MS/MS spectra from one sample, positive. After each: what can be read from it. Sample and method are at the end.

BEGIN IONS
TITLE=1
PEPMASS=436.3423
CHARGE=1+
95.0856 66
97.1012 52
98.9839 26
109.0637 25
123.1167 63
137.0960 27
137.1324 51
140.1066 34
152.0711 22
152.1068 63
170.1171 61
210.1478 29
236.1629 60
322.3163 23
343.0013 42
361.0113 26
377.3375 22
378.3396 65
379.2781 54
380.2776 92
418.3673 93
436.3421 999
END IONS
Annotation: Best ion formula, uncertain: C26H46NO4+. A better scan would help confirm this. Retention time: 33.5 min.
Peaks:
436.3421 C26H46NO4+ precursor
380.2776 C22H38NO4+ loss of C4H8
236.1629 C14H22NO2+
210.1478 C12H20NO2+
170.1171 C9H16NO2+
152.1068 C9H14NO+
152.0711 C8H10NO2+
140.1066 C8H14NO+
137.1324 C10H17+
137.0960 C9H13O+
123.1167 C9H15+
109.0637 C7H9O+
97.1012 C7H13+
95.0856 C7H11+

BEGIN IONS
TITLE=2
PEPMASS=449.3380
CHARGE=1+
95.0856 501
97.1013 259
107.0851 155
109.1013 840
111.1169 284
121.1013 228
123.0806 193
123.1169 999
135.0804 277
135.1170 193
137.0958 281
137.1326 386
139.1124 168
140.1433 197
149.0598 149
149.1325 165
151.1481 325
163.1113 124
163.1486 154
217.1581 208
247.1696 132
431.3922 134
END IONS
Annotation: By mass alone: 163.1486 C12H19+, 151.1481 C11H19+, 149.1325 C11H17+, 140.1433 C9H18N+, 139.1124 C9H15O+, 137.1326 C10H17+, 135.1170 C10H15+, 123.1169 C9H15+, 121.1013 C9H13+, 111.1169 C8H15+, 109.1013 C8H13+, 107.0851 C8H11+, 97.1013 C7H13+, 95.0856 C7H11+. Formula candidates: C26H45N2O4+ 0.23. Retention time: 33.5 min.

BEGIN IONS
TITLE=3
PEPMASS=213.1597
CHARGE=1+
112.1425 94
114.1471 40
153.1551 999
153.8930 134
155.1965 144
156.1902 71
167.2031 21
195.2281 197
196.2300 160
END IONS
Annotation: Best ion formula, uncertain: C11H21N2O2+. A better scan would help confirm this. Much of the strong signal is not assigned to this ion. Retention time: 33.5 min.

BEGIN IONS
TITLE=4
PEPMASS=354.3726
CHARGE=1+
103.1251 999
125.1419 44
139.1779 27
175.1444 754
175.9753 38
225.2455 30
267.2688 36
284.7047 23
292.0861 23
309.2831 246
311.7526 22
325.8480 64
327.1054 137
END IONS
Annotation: Best ion formula, uncertain: C23H48NO+. A better scan would help confirm this. Much of the strong signal is not assigned to this ion. Retention time: 33.5 min.

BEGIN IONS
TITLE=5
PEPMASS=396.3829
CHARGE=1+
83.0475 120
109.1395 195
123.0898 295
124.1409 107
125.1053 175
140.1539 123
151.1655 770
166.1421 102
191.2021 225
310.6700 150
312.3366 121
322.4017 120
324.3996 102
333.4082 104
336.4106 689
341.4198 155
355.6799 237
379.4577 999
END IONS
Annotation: The ion is C25H50NO2+. A better scan would help confirm this. Much of the strong signal is not assigned to this ion. Retention time: 33.6 min.

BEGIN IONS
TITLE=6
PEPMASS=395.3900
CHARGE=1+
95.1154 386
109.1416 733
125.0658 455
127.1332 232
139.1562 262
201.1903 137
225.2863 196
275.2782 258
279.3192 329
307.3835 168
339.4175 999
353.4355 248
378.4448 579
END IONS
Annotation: The ion is C26H51O2+. A better scan would help confirm this. Much of the strong signal is not assigned to this ion. Retention time: 33.6 min.

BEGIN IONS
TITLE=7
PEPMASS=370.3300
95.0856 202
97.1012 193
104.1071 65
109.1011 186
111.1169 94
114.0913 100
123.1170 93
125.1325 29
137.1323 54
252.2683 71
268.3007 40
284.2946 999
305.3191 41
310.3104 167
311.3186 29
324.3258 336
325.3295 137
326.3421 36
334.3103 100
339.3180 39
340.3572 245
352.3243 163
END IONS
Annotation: C22H44NO3+; most likely C22H43NO3 as [M+H]+. No structure assigned. Retention time: 33.6 min.
Peaks:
334.3103 C22H40NO+ loss of 2 H2O
324.3258 C21H42NO+ loss of CH2O2
310.3104 C20H40NO+ loss of C2H4O2
284.2946 C18H38NO+ loss of C4H6O2
268.3007 C18H38N+
252.2683 C17H34N+
137.1323 C10H17+
123.1170 C9H15+
114.0913 C6H12NO+
111.1169 C8H15+
109.1011 C8H13+
104.1071 C5H14NO+
97.1012 C7H13+
95.0856 C7H11+

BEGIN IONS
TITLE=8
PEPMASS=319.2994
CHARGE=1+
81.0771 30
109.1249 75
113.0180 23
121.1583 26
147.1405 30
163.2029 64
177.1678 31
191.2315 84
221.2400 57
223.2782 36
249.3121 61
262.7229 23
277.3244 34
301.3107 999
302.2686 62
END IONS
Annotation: The ion is C22H39O+. A better scan would help confirm this. Much of the strong signal is not assigned to this ion. Retention time: 33.7 min.

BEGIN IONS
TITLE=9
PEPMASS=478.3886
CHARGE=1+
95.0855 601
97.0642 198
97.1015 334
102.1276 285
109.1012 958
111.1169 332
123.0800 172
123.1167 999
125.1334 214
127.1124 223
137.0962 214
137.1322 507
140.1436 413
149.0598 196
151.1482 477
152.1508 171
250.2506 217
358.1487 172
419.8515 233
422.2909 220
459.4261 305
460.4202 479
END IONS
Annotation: Best ion formula, uncertain: C29H52NO4+. Retention time: 33.8 min.
Peaks:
151.1482 C11H19+
149.0598 C9H9O2+
140.1436 C9H18N+
137.1322 C10H17+
137.0962 C9H13O+
127.1124 C8H15O+
125.1334 C9H17+
123.1167 C9H15+
123.0800 C8H11O+
111.1169 C8H15+
109.1012 C8H13+
102.1276 C6H16N+
97.1015 C7H13+
97.0642 C6H9O+
95.0855 C7H11+

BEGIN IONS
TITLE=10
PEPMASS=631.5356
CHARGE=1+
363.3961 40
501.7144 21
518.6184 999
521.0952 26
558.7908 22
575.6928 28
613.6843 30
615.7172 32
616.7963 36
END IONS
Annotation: Likely inorganic or metal-containing ion. A better scan would help confirm this. Retention time: 34.1 min.

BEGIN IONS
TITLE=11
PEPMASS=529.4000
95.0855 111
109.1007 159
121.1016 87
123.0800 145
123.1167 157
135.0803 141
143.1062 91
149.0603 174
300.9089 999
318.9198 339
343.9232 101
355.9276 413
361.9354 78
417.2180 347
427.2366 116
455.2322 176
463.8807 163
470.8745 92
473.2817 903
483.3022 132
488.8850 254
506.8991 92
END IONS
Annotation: Best ion formula, uncertain: C32H53N2O4+. This ion alone may not settle the call. Much of the strong signal is not assigned to this ion. Retention time: 34.1 min.

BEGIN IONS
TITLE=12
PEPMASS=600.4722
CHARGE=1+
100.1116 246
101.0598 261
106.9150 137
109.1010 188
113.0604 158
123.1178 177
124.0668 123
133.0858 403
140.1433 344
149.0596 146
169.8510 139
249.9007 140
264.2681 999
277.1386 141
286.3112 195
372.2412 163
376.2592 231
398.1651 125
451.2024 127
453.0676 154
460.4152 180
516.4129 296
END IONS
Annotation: Tentatively the lipid CerP 34:1;O2 (C34H68NO6P, [M+H-H2O]+). A better scan would help confirm this. Retention time: 34.1 min.
Peaks:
460.4152 C30H54NO2+
376.2592 C19H39NO4P+
286.3112 C18H40NO+
264.2681 C18H34N+
149.0596 C9H9O2+
140.1433 C9H18N+
123.1178 C9H15+
113.0604 C6H9O2+
109.1010 C8H13+
101.0598 C5H9O2+
100.1116 C6H14N+

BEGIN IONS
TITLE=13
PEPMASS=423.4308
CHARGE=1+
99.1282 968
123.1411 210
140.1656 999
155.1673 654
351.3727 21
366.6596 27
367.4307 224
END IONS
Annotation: Best ion formula, uncertain: C27H55N2O+. A better scan would help confirm this. Much of the strong signal is not assigned to this ion. Retention time: 34.2 min.

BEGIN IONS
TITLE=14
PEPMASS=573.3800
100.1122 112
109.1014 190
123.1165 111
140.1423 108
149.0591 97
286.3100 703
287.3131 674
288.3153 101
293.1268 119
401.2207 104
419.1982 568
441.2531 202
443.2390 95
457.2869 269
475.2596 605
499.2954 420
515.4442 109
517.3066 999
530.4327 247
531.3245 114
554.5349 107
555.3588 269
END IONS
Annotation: By mass alone: 140.1423 C9H18N+, 123.1165 C9H15+, 109.1014 C8H13+, 100.1122 C6H14N+. Retention time: 34.3 min.

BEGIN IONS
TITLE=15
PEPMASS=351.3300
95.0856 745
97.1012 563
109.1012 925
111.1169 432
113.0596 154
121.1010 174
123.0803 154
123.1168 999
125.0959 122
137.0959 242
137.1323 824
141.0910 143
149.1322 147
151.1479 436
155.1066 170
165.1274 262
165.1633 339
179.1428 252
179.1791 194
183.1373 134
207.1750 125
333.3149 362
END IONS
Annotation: By mass alone: 151.1479 C11H19+, 149.1322 C11H17+, 137.1323 C10H17+, 123.1168 C9H15+, 121.1010 C9H13+, 111.1169 C8H15+, 109.1012 C8H13+, 97.1012 C7H13+, 95.0856 C7H11+. Retention time: 34.3 min.

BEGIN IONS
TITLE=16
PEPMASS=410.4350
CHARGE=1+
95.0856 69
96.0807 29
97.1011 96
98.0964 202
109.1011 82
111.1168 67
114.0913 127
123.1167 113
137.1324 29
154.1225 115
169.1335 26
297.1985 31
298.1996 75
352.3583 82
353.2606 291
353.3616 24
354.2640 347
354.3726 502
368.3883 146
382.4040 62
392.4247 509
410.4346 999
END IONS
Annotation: C27H56NO+; most likely C27H55NO as [M+H]+. No structure assigned. Retention time: 34.4 min.
Peaks:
410.4346 C27H56NO+ precursor
392.4247 C27H54N+ loss of H2O
382.4040 C25H52NO+ loss of C2H4
368.3883 C24H50NO+ loss of C3H6
354.3726 C23H48NO+ loss of C4H8
352.3583 C23H46NO+ loss of C4H10
137.1324 C10H17+
123.1167 C9H15+
114.0913 C6H12NO+
111.1168 C8H15+
109.1011 C8H13+
98.0964 C6H12N+
97.1011 C7H13+
96.0807 C6H10N+
95.0856 C7H11+

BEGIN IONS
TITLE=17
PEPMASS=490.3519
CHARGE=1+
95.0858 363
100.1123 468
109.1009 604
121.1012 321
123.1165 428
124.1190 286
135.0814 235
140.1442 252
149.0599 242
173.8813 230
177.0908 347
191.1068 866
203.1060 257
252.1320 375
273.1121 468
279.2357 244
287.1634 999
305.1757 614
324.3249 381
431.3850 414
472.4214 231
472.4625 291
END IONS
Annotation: Best ion formula, uncertain: C29H48NO5+. Retention time: 34.4 min.
Peaks:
324.3249 C21H42NO+
305.1757 C18H25O4+
287.1634 C18H23O3+
203.1060 C13H15O2+
191.1068 C12H15O2+
177.0908 C11H13O2+
149.0599 C9H9O2+
140.1442 C9H18N+
135.0814 C9H11O+
123.1165 C9H15+
121.1012 C9H13+
109.1009 C8H13+
100.1123 C6H14N+
95.0858 C7H11+

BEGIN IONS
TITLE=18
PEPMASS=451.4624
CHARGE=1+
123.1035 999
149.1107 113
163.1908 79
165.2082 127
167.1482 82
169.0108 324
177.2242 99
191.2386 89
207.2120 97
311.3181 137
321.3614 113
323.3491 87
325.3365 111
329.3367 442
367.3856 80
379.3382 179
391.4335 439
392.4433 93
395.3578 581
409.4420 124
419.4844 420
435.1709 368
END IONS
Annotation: The ion is C29H59N2O+. A better scan would help confirm this. Retention time: 34.5 min.

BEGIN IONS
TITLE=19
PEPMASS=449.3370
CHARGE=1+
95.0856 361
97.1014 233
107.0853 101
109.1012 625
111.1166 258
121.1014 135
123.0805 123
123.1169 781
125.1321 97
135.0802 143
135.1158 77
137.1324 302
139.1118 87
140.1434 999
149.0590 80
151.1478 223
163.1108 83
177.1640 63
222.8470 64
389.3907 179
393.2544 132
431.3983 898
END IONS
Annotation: By mass alone: 151.1478 C11H19+, 140.1434 C9H18N+, 137.1324 C10H17+, 125.1321 C9H17+, 123.1169 C9H15+, 121.1014 C9H13+, 111.1166 C8H15+, 109.1012 C8H13+, 107.0853 C8H11+, 97.1014 C7H13+, 95.0856 C7H11+. Retention time: 34.5 min.

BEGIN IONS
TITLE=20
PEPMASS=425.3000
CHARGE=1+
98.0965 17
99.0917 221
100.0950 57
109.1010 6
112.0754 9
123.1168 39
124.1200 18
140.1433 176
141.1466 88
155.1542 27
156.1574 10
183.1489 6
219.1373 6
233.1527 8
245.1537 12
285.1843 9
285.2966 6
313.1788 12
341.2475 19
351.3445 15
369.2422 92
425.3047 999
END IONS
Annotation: By mass alone: 155.1542 C9H19N2+, 140.1433 C9H18N+, 123.1168 C9H15+, 99.0917 C5H11N2+, 98.0965 C6H12N+. Retention time: 34.5 min.

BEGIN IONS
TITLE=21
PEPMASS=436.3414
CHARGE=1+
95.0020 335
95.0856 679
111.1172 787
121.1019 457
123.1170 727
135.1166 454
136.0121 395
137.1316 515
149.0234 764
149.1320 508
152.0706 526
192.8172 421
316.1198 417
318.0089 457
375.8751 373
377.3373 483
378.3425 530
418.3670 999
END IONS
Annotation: Best ion formula, uncertain: C26H46NO4+. Retention time: 34.5 min.
Peaks:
152.0706 C8H10NO2+
149.1320 C11H17+
149.0234 C8H5O3+
137.1316 C10H17+
135.1166 C10H15+
123.1170 C9H15+
121.1019 C9H13+
111.1172 C8H15+
95.0856 C7H11+

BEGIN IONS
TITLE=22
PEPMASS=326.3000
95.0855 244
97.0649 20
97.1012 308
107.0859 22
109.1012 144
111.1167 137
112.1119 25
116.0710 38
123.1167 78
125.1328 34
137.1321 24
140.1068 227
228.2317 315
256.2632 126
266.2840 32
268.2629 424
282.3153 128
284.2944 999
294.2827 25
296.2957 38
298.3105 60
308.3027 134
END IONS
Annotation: By mass alone: 123.1167 C9H15+, 111.1167 C8H15+, 109.1012 C8H13+, 97.1012 C7H13+, 95.0855 C7H11+. Retention time: 34.7 min.

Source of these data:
Organism or sample type: Homo sapiens
Acquired on: LTQ Orbitrap Velos
Preparation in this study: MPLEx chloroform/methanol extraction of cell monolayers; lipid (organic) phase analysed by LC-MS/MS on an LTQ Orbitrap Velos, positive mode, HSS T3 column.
Treatment: icMERS-CoV infection
Time: 36 h
Material: primary human airway epithelial cells
Method: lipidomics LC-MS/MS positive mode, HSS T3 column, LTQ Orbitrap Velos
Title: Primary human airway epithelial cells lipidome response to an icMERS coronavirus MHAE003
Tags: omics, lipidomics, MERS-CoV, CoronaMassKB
